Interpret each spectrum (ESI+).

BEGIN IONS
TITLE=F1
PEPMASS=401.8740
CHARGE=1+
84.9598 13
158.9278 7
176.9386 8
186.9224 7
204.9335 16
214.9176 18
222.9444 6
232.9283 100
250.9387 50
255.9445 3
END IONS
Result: Likely inorganic or metal-containing ion. Eluted at 6.3 min.

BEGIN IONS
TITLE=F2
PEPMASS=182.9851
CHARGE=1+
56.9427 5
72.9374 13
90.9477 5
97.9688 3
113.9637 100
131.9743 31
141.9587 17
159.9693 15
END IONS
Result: Likely inorganic or metal-containing ion. Eluted at 6.4 min.

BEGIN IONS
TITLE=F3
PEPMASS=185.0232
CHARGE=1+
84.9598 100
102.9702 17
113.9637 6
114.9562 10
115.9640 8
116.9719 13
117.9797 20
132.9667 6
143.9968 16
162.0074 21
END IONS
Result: Likely inorganic or metal-containing ion. Eluted at 6.4 min.

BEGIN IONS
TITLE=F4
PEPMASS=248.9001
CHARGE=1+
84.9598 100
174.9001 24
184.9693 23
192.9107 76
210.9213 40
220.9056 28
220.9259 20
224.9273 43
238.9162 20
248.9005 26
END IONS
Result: Likely inorganic or metal-containing ion. Eluted at 6.4 min.

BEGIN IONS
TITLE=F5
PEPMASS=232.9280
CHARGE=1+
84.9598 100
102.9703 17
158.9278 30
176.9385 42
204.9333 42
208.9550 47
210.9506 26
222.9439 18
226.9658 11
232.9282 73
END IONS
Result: Likely inorganic or metal-containing ion. Eluted at 6.4 min.

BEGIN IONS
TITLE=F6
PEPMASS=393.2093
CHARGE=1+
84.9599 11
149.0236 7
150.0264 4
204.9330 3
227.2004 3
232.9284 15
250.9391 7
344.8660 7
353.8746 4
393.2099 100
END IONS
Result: Ion formula C16H34NaO9+; adduct and structure open. Another ion of the same compound would help confirm this. Eluted at 6.4 min.

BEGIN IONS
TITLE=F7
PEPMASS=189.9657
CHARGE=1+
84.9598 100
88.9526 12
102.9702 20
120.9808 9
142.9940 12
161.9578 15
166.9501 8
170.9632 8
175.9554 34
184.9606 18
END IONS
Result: Likely inorganic or metal-containing ion. Eluted at 6.4 min.

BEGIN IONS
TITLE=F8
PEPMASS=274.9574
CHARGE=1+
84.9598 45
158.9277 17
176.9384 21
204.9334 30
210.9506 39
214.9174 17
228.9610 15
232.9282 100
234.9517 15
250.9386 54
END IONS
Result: Likely inorganic or metal-containing ion. Eluted at 6.4 min.

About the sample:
Instrument: Q Exactive
Study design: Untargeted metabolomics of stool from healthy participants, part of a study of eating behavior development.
Method: C18 RP-UHPLC, Q Exactive, positive mode
Run type: blank
Data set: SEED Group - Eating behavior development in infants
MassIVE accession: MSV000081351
